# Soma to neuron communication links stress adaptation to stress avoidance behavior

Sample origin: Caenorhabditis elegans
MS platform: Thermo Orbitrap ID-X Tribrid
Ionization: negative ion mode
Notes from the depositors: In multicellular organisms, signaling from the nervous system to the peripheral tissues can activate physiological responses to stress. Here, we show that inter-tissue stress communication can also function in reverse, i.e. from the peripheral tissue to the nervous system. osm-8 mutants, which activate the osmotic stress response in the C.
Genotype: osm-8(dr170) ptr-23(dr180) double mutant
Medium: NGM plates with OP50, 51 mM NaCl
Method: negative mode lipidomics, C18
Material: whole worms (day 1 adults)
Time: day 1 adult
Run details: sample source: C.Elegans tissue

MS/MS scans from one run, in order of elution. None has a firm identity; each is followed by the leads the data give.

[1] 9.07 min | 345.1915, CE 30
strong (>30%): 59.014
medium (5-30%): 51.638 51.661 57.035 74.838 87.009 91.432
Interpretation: The ion is C17H29O7-. Confidence 0.98. The spectrum may be mixed.
Peaks: 87.009 C3H3O3-; 59.014 C2H3O2-; 57.035 C3H5O-

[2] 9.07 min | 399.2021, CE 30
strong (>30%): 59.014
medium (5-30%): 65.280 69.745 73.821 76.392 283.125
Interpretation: Ion formula probably C20H31O8-. A better scan would help confirm this. Much of the strong signal is not assigned to this ion. The spectrum may be mixed.

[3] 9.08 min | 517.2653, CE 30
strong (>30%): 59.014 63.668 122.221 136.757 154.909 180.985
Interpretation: Ion formula probably C25H41O11-. A better scan would help confirm this. Much of the strong signal is not assigned to this ion. The spectrum may be mixed.

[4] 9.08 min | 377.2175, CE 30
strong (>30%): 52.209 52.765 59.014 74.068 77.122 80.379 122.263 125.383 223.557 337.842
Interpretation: Ion formula probably C18H33O8-. Much of the strong signal is not assigned to this ion. The spectrum may be mixed.

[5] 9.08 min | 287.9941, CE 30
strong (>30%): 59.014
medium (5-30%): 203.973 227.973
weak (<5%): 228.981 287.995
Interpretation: Losses from the precursor: C2H4O2 to 227.973. Tentative formulas, best first: C8H8N3O5P2- (score 0.66, explains 96%); C6H11NO8PS- (score 0.20, explains 92%). Top candidate: [M-H]- of C8H9N3O5P2. Assuming C8H8N3O5P2-: fragment formulas: 227.973 C6H4N3O3P2-, 203.973 C4H4N3O3P2-, 59.014 C2H3O2-.

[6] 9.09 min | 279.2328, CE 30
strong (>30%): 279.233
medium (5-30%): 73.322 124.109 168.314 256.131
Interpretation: The ion is C18H31O2-. A better scan would help confirm this.

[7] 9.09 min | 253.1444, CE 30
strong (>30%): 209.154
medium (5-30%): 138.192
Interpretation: Likely formula C14H22O4 ([M-H]-, ion C14H21O4-). A better scan would help confirm this. Confidence 0.82. The spectrum may be mixed.
Peaks: 209.154 C13H21O2- (CO2 lost)
Candidates for C14H22O4 [M-H]-, with the chance of each: C=C1C(=O)OC(CCCCCCCC)C1C(=O)O (0.23); 4-methyl-2-octyl-5-oxo-2H-furan-3-carboxylic acid, CCCCCCCCC1OC(=O)C(C)=C1C(=O)O (0.04); other (0.73)

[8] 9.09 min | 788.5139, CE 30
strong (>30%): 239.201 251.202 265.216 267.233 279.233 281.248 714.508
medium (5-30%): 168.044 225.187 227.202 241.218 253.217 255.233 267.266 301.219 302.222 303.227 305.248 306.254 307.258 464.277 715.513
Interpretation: Ion formula probably C45H73NO8P-. The selected precursor is its M+2 isotope peak. Confidence 0.79. The spectrum may be mixed.

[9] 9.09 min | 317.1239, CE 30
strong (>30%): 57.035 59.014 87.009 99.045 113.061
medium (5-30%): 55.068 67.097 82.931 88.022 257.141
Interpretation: Ion formula probably C14H21O8-. Confidence 0.57. The spectrum may be mixed.
Peaks: 113.061 C6H9O2-; 99.045 C5H7O2-; 87.009 C3H3O3-; 59.014 C2H3O2-; 57.035 C3H5O-

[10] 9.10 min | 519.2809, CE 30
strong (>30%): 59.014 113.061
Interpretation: Ion formula probably C25H43O11-. This ion alone may not settle the call. Confidence 0.85. The spectrum may be mixed.
Peaks: 113.061 C6H9O2-; 59.014 C2H3O2-

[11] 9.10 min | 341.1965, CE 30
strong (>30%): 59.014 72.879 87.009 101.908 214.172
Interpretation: Ion formula probably C18H29O6-. Confidence 0.86. The spectrum may be mixed.
Peaks: 214.172 C16H22-•; 87.009 C3H3O3-; 59.014 C2H3O2-

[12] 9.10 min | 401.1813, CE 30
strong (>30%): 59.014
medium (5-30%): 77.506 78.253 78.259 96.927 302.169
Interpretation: Ion formula probably C19H29O9-. Much of the strong signal is not assigned to this ion. The spectrum may be mixed.

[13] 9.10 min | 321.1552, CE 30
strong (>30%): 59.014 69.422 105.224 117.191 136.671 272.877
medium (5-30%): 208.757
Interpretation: Ion formula probably C14H25O8-. Much of the strong signal is not assigned to this ion.

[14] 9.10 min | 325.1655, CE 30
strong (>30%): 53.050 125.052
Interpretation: Ion formula probably C17H25O6-. This ion alone may not settle the call. The spectrum may be mixed.

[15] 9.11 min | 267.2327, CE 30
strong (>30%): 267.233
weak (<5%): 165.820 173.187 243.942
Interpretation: Ion formula probably C17H31O2-. A better scan would help confirm this.

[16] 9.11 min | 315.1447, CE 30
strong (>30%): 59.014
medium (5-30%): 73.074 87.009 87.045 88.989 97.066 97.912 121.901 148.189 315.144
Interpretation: Ion formula probably C15H23O7-. Confidence 0.79.
Peaks: 315.144 C15H23O7- (precursor); 97.066 C6H9O-; 87.045 C4H7O2-; 87.009 C3H3O3-; 59.014 C2H3O2-

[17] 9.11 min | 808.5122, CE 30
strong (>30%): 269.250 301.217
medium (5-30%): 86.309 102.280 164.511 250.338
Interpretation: Ion formula probably C44H75NO10P-.

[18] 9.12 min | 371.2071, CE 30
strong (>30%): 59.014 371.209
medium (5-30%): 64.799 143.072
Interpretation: The ion is C19H31O7-. Confidence 0.97. The spectrum may be mixed.
Peaks: 371.209 C19H31O7- (precursor); 143.072 C7H11O3-; 59.014 C2H3O2-

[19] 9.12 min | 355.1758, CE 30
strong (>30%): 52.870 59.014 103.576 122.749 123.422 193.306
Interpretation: Ion formula probably C18H27O7-. A better scan would help confirm this. Much of the strong signal is not assigned to this ion. The spectrum may be mixed.

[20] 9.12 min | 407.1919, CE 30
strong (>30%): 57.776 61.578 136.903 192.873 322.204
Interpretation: Ion formula probably C18H31O10-. A better scan would help confirm this. Much of the strong signal is not assigned to this ion.

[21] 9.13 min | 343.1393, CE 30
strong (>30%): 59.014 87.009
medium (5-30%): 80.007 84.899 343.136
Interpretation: Ion formula probably C16H23O8-. Confidence 0.77. The spectrum may be mixed.
Peaks: 343.136 C16H23O8- (precursor); 87.009 C3H3O3-; 59.014 C2H3O2-

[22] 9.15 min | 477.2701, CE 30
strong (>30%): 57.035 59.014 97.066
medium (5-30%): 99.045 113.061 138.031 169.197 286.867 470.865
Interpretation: Ion formula probably C23H41O10-. This ion alone may not settle the call. Confidence 0.73. The spectrum may be mixed.
Peaks: 169.197 C12H25-; 113.061 C6H9O2-; 99.045 C5H7O2-; 97.066 C6H9O-; 59.014 C2H3O2-; 57.035 C3H5O-
